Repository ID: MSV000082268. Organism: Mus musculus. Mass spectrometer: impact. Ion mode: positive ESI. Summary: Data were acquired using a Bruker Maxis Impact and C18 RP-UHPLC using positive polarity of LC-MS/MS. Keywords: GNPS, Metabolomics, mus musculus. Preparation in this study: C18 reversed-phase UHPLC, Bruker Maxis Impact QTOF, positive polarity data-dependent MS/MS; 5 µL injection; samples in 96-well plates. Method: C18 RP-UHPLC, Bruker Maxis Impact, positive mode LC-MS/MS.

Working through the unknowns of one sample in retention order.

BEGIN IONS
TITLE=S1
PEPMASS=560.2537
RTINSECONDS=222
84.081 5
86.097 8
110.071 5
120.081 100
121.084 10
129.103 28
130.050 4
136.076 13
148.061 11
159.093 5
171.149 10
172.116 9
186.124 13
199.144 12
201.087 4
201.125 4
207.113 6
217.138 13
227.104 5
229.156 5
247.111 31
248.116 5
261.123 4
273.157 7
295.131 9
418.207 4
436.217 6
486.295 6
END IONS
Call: Small ions: 110.071 C5H8N3+, 86.097 C5H12N+, 84.081 C5H10N+.

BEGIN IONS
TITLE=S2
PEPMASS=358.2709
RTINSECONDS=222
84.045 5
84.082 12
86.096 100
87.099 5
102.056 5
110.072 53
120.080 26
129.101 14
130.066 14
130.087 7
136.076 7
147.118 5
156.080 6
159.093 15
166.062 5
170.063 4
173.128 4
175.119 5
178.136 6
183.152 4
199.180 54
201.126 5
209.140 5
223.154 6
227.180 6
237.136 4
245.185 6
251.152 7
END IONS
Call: [M+H]+ of C18H35N3O4; a weak lead is Leu-Leu-Ile, CCC(C)C(NC(=O)C(CC(C)C)NC(=O)C(N)CC(C)C)C(=O)O or something close to it.
Ranked candidates for C18H35N3O4 [M+H]+: Leu-leu-leu, CC(C)CC(N)C(=O)NC(CC(C)C)C(=O)NC(CC(C)C)C(=O)O 0.13; Leu-Leu-Ile, CCC(C)C(NC(=O)C(CC(C)C)NC(=O)C(N)CC(C)C)C(=O)O 0.04; Ile-Ile-Ile, CCC(C)C(N)C(=O)NC(C(=O)NC(C(=O)O)C(C)CC)C(C)CC 0.03; none of these 0.80
Assigned peaks: 227.180: C17H23+; 199.180: C11H23N2O+; 166.062: C7H8N3O2+; 159.093: C10H11N2+; 147.118: C11H15+; 130.087: C6H12NO2+; 130.066: C9H8N+; 110.072: C5H8N3+; 102.056: C4H8NO2+; 86.096: C5H12N+; 84.082: C5H10N+; 84.045: C4H6NO+

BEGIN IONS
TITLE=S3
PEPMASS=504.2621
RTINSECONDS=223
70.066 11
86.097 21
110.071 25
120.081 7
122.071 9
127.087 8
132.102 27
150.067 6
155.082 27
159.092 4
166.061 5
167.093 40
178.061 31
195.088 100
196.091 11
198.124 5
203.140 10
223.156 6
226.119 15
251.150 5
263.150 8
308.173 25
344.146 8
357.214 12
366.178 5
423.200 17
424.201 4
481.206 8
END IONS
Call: Small ions: 155.082 C7H11N2O2+, 132.102 C6H14NO2+, 127.087 C6H11N2O+, 122.071 C6H8N3+, 110.071 C5H8N3+, 86.097 C5H12N+.

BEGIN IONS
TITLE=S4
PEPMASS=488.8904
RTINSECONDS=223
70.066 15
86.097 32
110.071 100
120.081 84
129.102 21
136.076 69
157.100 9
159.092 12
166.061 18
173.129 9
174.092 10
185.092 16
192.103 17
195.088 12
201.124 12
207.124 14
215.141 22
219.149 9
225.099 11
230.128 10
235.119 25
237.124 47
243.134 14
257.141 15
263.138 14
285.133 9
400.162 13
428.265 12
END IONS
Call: Small ions: 159.092 C10H11N2+, 110.071 C5H8N3+, 70.066 C4H8N+.

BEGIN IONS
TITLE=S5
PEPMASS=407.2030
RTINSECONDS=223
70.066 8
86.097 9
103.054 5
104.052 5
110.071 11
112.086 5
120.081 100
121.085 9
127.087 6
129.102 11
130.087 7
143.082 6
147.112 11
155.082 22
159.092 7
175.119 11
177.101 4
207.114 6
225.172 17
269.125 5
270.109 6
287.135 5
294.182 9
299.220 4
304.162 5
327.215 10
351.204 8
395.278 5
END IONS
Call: Small ions: 159.092 C10H11N2+, 155.082 C7H11N2O2+, 147.112 C6H15N2O2+, 143.082 C6H11N2O2+, 130.087 C6H12NO2+, 127.087 C6H11N2O+, 110.071 C5H8N3+, 103.054 C8H7+, 86.097 C5H12N+, 70.066 C4H8N+.

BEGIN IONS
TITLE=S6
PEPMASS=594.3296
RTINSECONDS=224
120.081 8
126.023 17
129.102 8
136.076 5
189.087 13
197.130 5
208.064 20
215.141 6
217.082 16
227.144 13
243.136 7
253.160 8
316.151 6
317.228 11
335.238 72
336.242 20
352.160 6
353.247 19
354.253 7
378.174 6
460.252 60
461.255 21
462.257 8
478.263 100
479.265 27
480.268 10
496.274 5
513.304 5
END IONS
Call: No annotation.

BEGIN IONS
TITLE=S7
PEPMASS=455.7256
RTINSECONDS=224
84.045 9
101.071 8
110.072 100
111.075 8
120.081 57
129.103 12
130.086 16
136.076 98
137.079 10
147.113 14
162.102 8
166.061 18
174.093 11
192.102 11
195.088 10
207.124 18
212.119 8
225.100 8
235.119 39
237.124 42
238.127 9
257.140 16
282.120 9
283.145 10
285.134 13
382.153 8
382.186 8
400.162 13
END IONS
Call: Small ions: 147.113 C6H15N2O2+, 130.086 C6H12NO2+, 110.072 C5H8N3+, 101.071 C4H9N2O+, 84.045 C4H6NO+.

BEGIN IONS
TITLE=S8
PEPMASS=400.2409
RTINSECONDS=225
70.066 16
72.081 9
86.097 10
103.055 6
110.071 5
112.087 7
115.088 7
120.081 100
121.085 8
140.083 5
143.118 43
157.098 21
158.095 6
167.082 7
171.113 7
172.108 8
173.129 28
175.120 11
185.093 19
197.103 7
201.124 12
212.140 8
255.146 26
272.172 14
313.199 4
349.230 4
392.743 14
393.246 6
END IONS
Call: Small ions: 171.113 C8H15N2O2+, 167.082 C8H11N2O2+, 115.088 C5H11N2O+, 112.087 C5H10N3+, 110.071 C5H8N3+, 103.055 C8H7+, 86.097 C5H12N+, 72.081 C4H10N+, 70.066 C4H8N+.

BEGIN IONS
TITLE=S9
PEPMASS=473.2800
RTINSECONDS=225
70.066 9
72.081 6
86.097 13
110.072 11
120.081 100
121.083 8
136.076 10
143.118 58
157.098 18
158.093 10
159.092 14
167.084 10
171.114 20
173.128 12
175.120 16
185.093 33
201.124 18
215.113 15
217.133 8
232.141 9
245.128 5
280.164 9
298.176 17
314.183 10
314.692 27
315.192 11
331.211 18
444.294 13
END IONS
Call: Small ions: 159.092 C10H11N2+, 157.098 C7H13N2O2+, 86.097 C5H12N+, 72.081 C4H10N+, 70.066 C4H8N+.

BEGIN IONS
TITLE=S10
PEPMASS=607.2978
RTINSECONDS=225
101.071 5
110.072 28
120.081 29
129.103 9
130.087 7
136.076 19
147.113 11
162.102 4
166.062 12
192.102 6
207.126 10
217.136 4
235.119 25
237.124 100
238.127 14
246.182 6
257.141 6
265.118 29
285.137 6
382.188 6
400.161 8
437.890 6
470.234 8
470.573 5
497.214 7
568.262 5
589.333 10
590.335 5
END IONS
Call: Small ions: 147.113 C6H15N2O2+, 101.071 C4H9N2O+.

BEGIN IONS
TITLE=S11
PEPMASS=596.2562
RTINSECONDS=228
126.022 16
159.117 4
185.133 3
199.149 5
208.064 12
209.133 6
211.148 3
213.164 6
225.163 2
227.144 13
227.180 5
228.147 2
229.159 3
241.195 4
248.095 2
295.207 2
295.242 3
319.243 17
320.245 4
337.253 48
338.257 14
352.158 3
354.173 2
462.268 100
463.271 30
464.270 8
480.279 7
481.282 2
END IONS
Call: The ion is C26H46NO10S2+.

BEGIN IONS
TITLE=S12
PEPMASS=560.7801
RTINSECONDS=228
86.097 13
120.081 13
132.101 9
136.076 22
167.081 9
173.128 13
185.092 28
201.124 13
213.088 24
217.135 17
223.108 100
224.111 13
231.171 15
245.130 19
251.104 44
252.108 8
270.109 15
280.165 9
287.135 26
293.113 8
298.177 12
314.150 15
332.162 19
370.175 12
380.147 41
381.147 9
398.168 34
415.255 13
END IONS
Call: Small ions: 86.097 C5H12N+.

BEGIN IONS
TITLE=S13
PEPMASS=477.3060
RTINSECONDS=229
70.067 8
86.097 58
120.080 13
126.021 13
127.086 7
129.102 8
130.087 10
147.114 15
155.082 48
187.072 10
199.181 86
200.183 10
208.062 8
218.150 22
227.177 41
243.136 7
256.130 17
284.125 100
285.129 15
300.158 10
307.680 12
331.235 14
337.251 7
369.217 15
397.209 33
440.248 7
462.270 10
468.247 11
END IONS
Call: Best ion formula, uncertain: C25H41N4O5+. A better scan would help confirm this.
Assigned peaks: 369.217: C22H29N2O3+; 331.235: C15H31N4O4+; 300.158: C16H20N4O2+•; 284.125: C12H18N3O5+; 256.130: C11H18N3O4+; 227.177: C12H23N2O2+; 218.150: C9H20N3O3+; 199.181: C11H23N2O+; 187.072: C7H11N2O4+; 155.082: C7H11N2O2+; 130.087: C6H12NO2+; 86.097: C5H12N+

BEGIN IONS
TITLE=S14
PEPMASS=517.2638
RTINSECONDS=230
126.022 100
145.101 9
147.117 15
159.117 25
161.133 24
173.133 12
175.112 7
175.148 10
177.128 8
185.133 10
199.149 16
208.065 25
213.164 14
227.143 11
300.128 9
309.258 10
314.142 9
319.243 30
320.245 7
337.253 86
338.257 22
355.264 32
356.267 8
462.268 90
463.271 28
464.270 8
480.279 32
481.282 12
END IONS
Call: Best ion formula, uncertain: C21H37N6O9+. The call may need more than this one scan.

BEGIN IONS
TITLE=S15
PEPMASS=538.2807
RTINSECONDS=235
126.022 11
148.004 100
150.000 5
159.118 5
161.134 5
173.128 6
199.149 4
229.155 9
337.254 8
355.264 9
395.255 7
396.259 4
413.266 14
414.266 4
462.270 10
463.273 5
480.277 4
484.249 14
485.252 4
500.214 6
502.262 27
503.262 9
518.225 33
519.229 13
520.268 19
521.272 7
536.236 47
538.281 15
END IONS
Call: Likely formula C26H45NO7S ([M+Na]+, ion C26H45NNaO7S+). Class: Steroids and steroid derivatives.
Ranked candidates for C26H45NO7S [M+Na]+: taurohyocholic acid, CC(CCC(=O)NCCS(=O)(=O)O)C1CCC2C3C(O)C(O)C4CC(O)CCC4(C)C3CCC12C 0.30; CC(CCC(=O)NCCS(=O)(=O)O)C1CCC2C3C(O)CC4CC(O)CCC4(C)C3C(O)CC12C 0.04; CC(CCC(=O)NCCS(=O)(=O)O)C1CCC2C3CC(O)C4CC(O)CCC4(C)C3CC(O)C12C 0.04; none of these 0.62
Assigned peaks: 538.281: precursor; 462.270: C26H40NO4S+ loss of H5NaO3; 413.266: C24H38NaO4+; 199.149: C15H19+; 161.134: C12H17+; 159.118: C12H15+; 148.004: C2H7NNaO3S+; 126.022: C2H8NO3S+
